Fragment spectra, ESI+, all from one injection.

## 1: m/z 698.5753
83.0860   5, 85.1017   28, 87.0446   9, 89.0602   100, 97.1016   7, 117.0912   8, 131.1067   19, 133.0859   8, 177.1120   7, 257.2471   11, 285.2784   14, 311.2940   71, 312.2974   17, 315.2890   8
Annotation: Fragments: 311.2940 C20H39O2+, 285.2784 C18H37O2+, 131.1067 C7H15O2+, 85.1017 C6H13+. Likely formula C37H76O10 ([M+NH4]+, ion C37H80NO10+). Likely class: Organooxygen compounds. tR 6.1 min.
Structure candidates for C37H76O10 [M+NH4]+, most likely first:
- 10% CCCCCCCCCCCCCCOCC(C)OCC(C)OCC(C)OCC(C)OCC(C)OCCOCCOCCOCCO
- 90% something else

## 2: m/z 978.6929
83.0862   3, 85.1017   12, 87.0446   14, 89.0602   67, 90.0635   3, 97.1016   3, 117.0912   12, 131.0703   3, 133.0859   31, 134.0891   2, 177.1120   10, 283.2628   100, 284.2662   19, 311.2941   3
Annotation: Fragment formulas: 283.2628 C18H35O2+, 117.0912 C6H13O2+, 89.0602 C4H9O2+, 87.0446 C4H7O2+, 85.1017 C6H13+. Likely formula C48H96O18 ([M+NH4]+, ion C48H100NO18+). tR 5.7 min.
Structure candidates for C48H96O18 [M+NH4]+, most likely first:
- 22% CCCCCCCCCCCCCCCC(=O)OCCOCCOCCOCCOCCOCCOCCOCCOCCOCCOCCOCCOCCOCCOCCOCCO (in silico)
- 78% something else

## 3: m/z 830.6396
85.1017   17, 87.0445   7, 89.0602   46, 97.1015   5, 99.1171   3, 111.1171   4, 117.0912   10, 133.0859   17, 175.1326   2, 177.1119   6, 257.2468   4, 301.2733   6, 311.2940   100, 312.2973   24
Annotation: Small ions: 89.0602 C4H9O2+, 87.0445 C4H7O2+, 85.1017 C6H13+. No formula scored well. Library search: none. tR 6.0 min.

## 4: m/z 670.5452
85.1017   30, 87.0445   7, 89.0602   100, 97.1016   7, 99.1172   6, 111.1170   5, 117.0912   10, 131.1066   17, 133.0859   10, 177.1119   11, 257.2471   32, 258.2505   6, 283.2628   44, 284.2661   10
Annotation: Assigned ions: 283.2628 C18H35O2+, 257.2471 C16H33O2+, 85.1017 C6H13+. Tentatively CCCCCCCCCCCCCCOCC(C)OCC(C)OCC(C)OCCOCCOCCOCCOCCOCCO or a related isomer (C35H72O10, [M+NH4]+). Likely class: Organooxygen compounds. tR 5.9 min.

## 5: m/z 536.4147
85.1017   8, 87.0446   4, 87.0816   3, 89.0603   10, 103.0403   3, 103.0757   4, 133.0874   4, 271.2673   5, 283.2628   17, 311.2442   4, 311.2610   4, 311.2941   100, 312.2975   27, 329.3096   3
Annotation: Fragments: 311.2941 C20H39O2+, 283.2628 C18H35O2+, 85.1017 C6H13+. Tentatively CCCCCCCCCCCCCCCCCC(=O)OCCOCCOCCOCCOCC(=O)O or a related isomer (C28H54O8, [M+NH4]+). tR 5.9 min.
Structure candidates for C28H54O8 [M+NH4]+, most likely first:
- 55% CCCCCCCCCCCCCCCCCC(=O)OCCOCCOCCOCCOCC(=O)O
- 4% CCCCCCCCCCCCCCCCCCCC(=O)OC(C1OCCO1)C(O)C(O)C(O)CO
- 41% something else

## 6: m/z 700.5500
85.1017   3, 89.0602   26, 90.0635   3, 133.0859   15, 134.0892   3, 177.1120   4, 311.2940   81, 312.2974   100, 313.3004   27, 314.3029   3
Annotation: Ion formula probably C36H78NO11+. A better scan would help confirm this. tR 5.9 min.

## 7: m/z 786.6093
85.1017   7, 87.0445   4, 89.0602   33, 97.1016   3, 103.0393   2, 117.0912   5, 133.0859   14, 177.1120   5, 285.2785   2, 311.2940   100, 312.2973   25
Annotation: Small ions: 89.0602 C4H9O2+, 85.1017 C6H13+. No formula scored well. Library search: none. tR 6.1 min.

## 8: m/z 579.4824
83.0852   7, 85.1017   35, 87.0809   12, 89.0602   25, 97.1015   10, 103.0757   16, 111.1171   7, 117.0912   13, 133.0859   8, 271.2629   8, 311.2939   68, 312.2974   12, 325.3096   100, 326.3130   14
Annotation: Ion formula probably C32H67O8+. Another ion of the same compound would help confirm this. tR 6.1 min.

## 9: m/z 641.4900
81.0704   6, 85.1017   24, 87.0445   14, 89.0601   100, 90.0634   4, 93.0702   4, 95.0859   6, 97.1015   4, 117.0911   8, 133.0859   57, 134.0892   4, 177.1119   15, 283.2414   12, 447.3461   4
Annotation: Ion formula probably C32H69N2O10+. Another ion of the same compound would help confirm this. tR 5.5 min.

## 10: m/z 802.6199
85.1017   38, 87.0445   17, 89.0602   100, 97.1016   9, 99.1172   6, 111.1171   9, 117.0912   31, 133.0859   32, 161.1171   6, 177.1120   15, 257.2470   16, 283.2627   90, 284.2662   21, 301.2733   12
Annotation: Small ions: 111.1171 C8H15+, 97.1016 C7H13+, 89.0602 C4H9O2+, 87.0445 C4H7O2+, 85.1017 C6H13+. No formula scored well. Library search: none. tR 5.8 min.

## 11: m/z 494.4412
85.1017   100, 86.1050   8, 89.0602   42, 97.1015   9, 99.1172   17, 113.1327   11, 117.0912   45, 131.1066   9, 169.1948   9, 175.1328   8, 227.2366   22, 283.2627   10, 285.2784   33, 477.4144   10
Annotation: Precursor loses NH3 to 477.4144. Fragment formulas: 227.2366 C15H31O+, 117.0912 C6H13O2+, 99.1172 C7H15+, 85.1017 C6H13+. Likely formula C27H56O6 ([M+NH4]+, ion C27H60NO6+). tR 6.0 min.
Structure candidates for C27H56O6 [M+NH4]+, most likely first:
- 24% CCCCCCCCCCCCCCOCC(C)OCC(C)OCC(C)OCCOCCO
- 4% CCCCCCCCCCCCCCOCCOCCOCC(C)OCCOCCOCC (in silico)
- 72% something else

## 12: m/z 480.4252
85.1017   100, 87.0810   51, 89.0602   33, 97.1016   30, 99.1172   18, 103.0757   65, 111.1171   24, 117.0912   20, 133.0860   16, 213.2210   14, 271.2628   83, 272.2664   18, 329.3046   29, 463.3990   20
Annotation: Precursor loses NH3 to 463.3990. Fragment formulas: 103.0757 C5H11O2+, 85.1017 C6H13+. Likely formula C26H54O6 ([M+NH4]+, ion C26H58NO6+). Likely class: Organooxygen compounds. tR 5.9 min.
Structure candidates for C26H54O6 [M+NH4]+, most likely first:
- 10% CCCCCCCCCCCCOCCOCC(C)OCC(C)OCC(C)OCC(C)O (in silico)
- 90% something else

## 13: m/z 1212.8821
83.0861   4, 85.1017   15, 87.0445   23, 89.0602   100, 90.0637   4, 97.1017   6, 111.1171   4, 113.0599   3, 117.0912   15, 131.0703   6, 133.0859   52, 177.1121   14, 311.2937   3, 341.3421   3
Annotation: Peaks explained: 117.0912 C6H13O2+, 89.0602 C4H9O2+, 87.0445 C4H7O2+, 85.1017 C6H13+. Likely formula C60H122O22 ([M+NH4]+, ion C60H126NO22+). tR 6.1 min.
Structure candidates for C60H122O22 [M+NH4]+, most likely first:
- 42% CCCCCCCCCCCCCCCCCCOCCOCCOCCOCCOCCOCCOCCOCCOCCOCCOCCOCCOCCOCCOCCOCCOCCOCCOCCOCCOCCO
- 58% something else

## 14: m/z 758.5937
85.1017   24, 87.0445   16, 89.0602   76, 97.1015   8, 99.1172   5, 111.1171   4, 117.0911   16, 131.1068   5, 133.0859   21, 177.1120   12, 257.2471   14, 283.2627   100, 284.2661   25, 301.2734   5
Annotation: Small ions: 97.1015 C7H13+, 89.0602 C4H9O2+, 87.0445 C4H7O2+, 85.1017 C6H13+. No formula scored well. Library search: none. tR 5.8 min.

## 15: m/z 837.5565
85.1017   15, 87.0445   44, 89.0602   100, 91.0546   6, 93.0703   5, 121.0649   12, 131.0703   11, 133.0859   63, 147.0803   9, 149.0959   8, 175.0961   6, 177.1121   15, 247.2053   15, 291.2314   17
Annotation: Peaks explained: 89.0602 C4H9O2+, 87.0445 C4H7O2+. Tentatively CCCCCCCCCc1ccc(OCCOCCOCCOCCOCCOCCOCCOCCOCCOCCOCCOCCOCCOCCO)cc1 or a related isomer (C43H80O15, [M+H]+). Likely class: Phenol ethers. tR 5.3 min.
Structure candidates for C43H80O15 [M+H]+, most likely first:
- 42% CCCCCCCCCc1ccc(OCCOCCOCCOCCOCCOCCOCCOCCOCCOCCOCCOCCOCCOCCO)cc1
- 3% CCC(C)CCC(CC)c1ccc(OCCOCCOCCOCCOCCOCCOCCOCCOCCOCCOCCOCCOCCOCCO)cc1
- 55% something else

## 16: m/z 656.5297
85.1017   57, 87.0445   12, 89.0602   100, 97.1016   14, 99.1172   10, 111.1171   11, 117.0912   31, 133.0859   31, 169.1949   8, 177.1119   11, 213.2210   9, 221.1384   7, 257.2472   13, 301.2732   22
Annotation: Fragment formulas: 301.2732 C18H37O3+, 117.0912 C6H13O2+, 85.1017 C6H13+. Tentatively CCCCCCCCCCCCCCCCOCCOCCOCCOCCOCCOCCOCCOCCOCCO or a related isomer (C34H70O10, [M+NH4]+). Likely class: Organooxygen compounds. tR 5.8 min.

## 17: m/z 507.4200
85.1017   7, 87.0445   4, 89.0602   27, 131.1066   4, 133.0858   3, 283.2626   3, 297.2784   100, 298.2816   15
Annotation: Ion formula probably C28H59O7+. Another ion of the same compound would help confirm this. Some main peaks are unassigned, so the spectrum may be mixed. tR 5.9 min.

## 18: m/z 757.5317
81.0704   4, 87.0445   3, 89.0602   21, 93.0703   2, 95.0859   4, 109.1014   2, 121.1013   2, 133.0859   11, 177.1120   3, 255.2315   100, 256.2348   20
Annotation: Tentatively CCCCCCCCCCCCCC(=O)OCCOCCOCCOCCOCCOCCOCCOCCOCCOCCOCCOCCO or a related isomer (C38H76O14, [M+H]+). A better scan would help confirm this. tR 5.5 min.
Structure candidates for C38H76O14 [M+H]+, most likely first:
- 64% CCCCCCCCCCCCCC(=O)OCCOCCOCCOCCOCCOCCOCCOCCOCCOCCOCCOCCO
- 36% something else

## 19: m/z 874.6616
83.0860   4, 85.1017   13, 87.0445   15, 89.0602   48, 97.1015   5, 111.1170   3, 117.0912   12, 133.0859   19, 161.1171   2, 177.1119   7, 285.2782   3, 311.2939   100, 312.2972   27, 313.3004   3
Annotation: Small ions: 89.0602 C4H9O2+, 87.0445 C4H7O2+, 85.1017 C6H13+. No formula scored well. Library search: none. tR 6.0 min.

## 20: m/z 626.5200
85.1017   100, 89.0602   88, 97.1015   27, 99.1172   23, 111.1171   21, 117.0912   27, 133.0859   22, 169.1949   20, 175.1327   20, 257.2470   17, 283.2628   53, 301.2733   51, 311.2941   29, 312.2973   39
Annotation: Peaks explained: 301.2733 C18H37O3+, 283.2628 C18H35O2+, 85.1017 C6H13+. Likely formula C33H68O9 ([M+NH4]+, ion C33H72NO9+). Likely class: Organooxygen compounds. tR 5.9 min.
Structure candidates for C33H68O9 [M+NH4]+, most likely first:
- 8% CCCCCCCCCCCCOCCOCCOCCOC(C)COC(C)COC(C)COC(C)COC(C)CO (in silico)
- 3% CCCCCCCCCCCCOCCOCCOCCOCC(C)OCC(C)OCC(C)OCC(C)OCC(C)O (in silico)
- 89% something else

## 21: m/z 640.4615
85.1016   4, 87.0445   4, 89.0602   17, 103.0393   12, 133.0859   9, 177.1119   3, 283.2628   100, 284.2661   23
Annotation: Peaks explained: 283.2628 C18H35O2+, 89.0602 C4H9O2+. Tentatively CCCCCCCCCCCCCCCC(=O)OCCOCCOCCOCCOCCOCCOCCOCC(=O)O or a related isomer (C32H62O11, [M+NH4]+). Likely class: Carboxylic acids and derivatives. tR 5.7 min.
Structure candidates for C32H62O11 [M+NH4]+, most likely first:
- 68% CCCCCCCCCCCCCCCC(=O)OCCOCCOCCOCCOCCOCCOCCOCC(=O)O
- 32% something else

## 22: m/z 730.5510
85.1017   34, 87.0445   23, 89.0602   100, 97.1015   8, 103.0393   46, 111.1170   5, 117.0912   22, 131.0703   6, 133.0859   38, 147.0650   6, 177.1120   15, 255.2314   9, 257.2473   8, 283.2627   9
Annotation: Small ions: 111.1170 C8H15+, 97.1015 C7H13+, 89.0602 C4H9O2+, 87.0445 C4H7O2+, 85.1017 C6H13+. No formula scored well. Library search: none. tR 5.6 min.

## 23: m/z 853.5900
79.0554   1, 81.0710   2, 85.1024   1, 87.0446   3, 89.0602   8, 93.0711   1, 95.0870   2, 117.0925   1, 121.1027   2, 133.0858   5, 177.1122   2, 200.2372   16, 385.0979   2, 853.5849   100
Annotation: Likely formula C42H86O15 ([M+Na]+, ion C42H86NaO15+). Another ion of the same compound would help confirm this. tR 5.7 min.

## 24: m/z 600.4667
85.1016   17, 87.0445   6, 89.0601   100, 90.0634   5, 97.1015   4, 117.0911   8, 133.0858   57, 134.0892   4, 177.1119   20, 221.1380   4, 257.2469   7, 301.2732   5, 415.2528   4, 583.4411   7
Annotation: Likely formula C30H62O10 ([M+NH4]+, ion C30H66NO10+). Likely class: Organooxygen compounds. A better scan would help confirm this. tR 5.4 min.
Structure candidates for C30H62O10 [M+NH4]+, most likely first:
- 46% CCCCCCCCCCOCC(C)OCC(C)OCCOCCOCCOCCOCCOCCOCCO
- 3% Polidocanol, CCCCCCCCCCCCOCCOCCOCCOCCOCCOCCOCCOCCOCCO
- 51% something else

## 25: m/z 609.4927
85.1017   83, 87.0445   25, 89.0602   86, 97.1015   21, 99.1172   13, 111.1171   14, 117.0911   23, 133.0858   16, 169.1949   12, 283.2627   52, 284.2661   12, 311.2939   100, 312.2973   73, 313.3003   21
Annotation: Main product ions: 311.2939 C20H39O2+, 283.2627 C18H35O2+, 117.0911 C6H13O2+, 97.1015 C7H13+, 87.0445 C4H7O2+, 85.1017 C6H13+. Tentatively CCCCCCCCCCCCOCC(C)OCC(C)OCC(C)OCC(C)OCC(C)OCCOCCOCCO or a related isomer (C33H68O9, [M+H]+). Likely class: Organooxygen compounds. tR 5.9 min.

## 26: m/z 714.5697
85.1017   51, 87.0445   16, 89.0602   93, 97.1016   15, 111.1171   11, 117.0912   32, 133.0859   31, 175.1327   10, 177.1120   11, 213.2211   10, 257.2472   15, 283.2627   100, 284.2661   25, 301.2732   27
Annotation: Assigned ions: 301.2732 C18H37O3+, 283.2627 C18H35O2+, 117.0912 C6H13O2+, 97.1016 C7H13+, 87.0445 C4H7O2+, 85.1017 C6H13+. Tentatively CCCCCCCCCCCCCCCCCOCCOCCOCCOCCOCCOCCOCCOCCOCCOCCO or a related isomer (C37H76O11, [M+NH4]+). Likely class: Organooxygen compounds. tR 5.9 min.

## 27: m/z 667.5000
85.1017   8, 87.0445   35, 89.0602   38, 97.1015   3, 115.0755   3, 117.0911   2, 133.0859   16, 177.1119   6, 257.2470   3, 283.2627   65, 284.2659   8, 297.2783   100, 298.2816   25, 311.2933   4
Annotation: Small ions: 89.0602 C4H9O2+, 87.0445 C4H7O2+, 85.1017 C6H13+. No formula scored well. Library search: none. tR 5.8 min.

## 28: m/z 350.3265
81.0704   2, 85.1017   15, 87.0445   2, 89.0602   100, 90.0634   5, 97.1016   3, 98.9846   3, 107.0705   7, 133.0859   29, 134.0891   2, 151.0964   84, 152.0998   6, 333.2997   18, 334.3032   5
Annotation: Precursor loses NH3 to 333.2997. Fragment formulas: 333.2997 C19H41O4+, 151.0964 C6H15O4+, 107.0705 C4H11O3+, 85.1017 C6H13+. Tentatively 2-[2-(2-tridecoxyethoxy)ethoxy]ethanol, CCCCCCCCCCCCCOCCOCCOCCO or a related isomer (C19H40O4, [M+NH4]+). Likely class: Organooxygen compounds. tR 5.6 min.
Structure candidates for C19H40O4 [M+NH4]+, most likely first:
- 58% 2-[2-(2-tridecoxyethoxy)ethoxy]ethanol, CCCCCCCCCCCCCOCCOCCOCCO
- 42% something else

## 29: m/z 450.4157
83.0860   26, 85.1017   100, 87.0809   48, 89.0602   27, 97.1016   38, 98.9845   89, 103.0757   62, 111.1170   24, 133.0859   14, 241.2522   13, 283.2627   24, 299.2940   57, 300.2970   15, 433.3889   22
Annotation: Precursor loses NH3 to 433.3889. Assigned ions: 111.1170 C8H15+, 103.0757 C5H11O2+, 97.1016 C7H13+, 87.0809 C5H11O+, 85.1017 C6H13+, 83.0860 C6H11+. Likely formula C25H52O5 ([M+NH4]+, ion C25H56NO5+). Likely class: Organooxygen compounds. tR 6.1 min.

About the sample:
Source: Homo sapiens
MS platform: Q Exactive
Preparation in this study: Dry skin swabs extracted and analysed by LC-MS on a Q Exactive; injection and extraction blanks included.
Material: skin swab, left hip (dry swab)
Clinical group: post rupture
Time: 6 days since placement
Project: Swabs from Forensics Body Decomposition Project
Keywords: Corpse, Swab, Decomposition
